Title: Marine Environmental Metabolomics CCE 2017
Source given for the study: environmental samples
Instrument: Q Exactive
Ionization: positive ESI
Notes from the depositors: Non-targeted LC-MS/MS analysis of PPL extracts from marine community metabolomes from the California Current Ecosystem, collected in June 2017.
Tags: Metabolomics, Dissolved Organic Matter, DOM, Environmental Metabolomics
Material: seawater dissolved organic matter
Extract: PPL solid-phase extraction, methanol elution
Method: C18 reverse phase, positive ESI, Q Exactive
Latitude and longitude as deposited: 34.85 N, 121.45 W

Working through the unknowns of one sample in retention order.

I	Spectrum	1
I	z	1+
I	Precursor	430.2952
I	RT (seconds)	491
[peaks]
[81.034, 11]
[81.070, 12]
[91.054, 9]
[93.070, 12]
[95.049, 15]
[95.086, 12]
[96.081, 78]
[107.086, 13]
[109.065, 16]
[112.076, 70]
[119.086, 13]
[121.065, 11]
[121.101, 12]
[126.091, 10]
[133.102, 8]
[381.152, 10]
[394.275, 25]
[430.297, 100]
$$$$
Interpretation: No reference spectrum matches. No formula scored well. Fragments with one fitting formula: 133.102 C10H13+, 121.101 C9H13+, 121.065 C8H9O+, 119.086 C9H11+, 112.076 C6H10NO+, 109.065 C7H9O+, 107.086 C8H11+, 96.081 C6H10N+, 95.086 C7H11+, 93.070 C7H9+, 91.054 C7H7+, 81.070 C6H9+, 81.034 C5H5O+.

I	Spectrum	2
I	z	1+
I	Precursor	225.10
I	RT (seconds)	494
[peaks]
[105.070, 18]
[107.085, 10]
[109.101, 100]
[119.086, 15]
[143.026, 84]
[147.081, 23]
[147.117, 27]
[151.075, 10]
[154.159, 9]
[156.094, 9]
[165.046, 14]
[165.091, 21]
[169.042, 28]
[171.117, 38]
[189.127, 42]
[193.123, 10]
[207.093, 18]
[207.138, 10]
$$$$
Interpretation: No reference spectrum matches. No formula scored well. Fragments with one fitting formula: 119.086 C9H11+, 109.101 C8H13+, 107.085 C8H11+, 105.070 C8H9+.

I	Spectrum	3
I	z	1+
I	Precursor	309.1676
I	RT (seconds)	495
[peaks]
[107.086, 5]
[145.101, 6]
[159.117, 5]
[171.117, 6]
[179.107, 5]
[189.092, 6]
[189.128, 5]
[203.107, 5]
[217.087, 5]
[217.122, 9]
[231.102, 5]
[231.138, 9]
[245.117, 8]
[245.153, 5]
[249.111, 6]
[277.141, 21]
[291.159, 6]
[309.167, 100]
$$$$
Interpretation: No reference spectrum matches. No formula scored well. Fragments with one fitting formula: 171.117 C13H15+, 159.117 C12H15+, 107.086 C8H11+.

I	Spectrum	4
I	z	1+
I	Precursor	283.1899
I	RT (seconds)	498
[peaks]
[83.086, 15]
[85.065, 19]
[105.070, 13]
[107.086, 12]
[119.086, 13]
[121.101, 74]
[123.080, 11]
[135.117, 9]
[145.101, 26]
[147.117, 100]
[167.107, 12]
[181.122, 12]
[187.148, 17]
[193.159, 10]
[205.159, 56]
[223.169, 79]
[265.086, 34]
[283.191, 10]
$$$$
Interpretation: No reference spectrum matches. No formula scored well. Fragments with one fitting formula: 147.117 C11H15+, 135.117 C10H15+, 123.080 C8H11O+, 121.101 C9H13+, 119.086 C9H11+, 107.086 C8H11+, 105.070 C8H9+, 85.065 C5H9O+, 83.086 C6H11+.

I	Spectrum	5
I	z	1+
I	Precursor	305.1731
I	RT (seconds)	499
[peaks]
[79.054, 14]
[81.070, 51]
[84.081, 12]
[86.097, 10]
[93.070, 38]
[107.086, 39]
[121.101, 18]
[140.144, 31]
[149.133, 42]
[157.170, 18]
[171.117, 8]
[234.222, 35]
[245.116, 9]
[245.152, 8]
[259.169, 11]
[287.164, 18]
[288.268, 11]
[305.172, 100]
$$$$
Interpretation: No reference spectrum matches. No formula scored well. Fragments with one fitting formula: 171.117 C13H15+, 157.170 C9H21N2+, 149.133 C11H17+, 140.144 C9H18N+, 121.101 C9H13+, 107.086 C8H11+, 93.070 C7H9+, 86.097 C5H12N+, 84.081 C5H10N+, 81.070 C6H9+, 79.054 C6H7+. Often a marker: 86.097 (leucine or isoleucine immonium), 84.081 (lysine or pipecolate immonium); isomers are possible.

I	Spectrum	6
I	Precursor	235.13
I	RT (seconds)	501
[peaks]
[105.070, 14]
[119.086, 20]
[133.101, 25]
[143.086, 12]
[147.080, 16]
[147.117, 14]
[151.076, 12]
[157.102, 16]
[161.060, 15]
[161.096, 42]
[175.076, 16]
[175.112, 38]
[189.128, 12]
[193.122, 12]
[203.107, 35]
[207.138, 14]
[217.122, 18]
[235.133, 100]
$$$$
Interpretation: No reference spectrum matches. No formula scored well.

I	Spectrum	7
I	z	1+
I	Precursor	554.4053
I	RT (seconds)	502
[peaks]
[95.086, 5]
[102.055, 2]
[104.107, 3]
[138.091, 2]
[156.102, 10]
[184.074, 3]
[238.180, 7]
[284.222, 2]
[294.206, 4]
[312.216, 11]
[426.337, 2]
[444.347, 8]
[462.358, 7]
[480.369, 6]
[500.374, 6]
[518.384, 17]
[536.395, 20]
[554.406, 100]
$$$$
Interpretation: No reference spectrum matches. No formula scored well. Fragments with one fitting formula: 156.102 C8H14NO2+, 138.091 C8H12NO+, 104.107 C5H14NO+, 102.055 C4H8NO2+, 95.086 C7H11+.

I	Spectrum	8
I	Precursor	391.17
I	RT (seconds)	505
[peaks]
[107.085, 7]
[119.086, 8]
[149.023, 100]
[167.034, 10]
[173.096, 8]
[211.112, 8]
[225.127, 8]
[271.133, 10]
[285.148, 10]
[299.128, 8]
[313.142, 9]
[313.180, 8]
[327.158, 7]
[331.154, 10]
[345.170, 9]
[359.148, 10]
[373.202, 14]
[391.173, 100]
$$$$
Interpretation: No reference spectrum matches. No formula scored well. Fragments with one fitting formula: 119.086 C9H11+, 107.085 C8H11+.
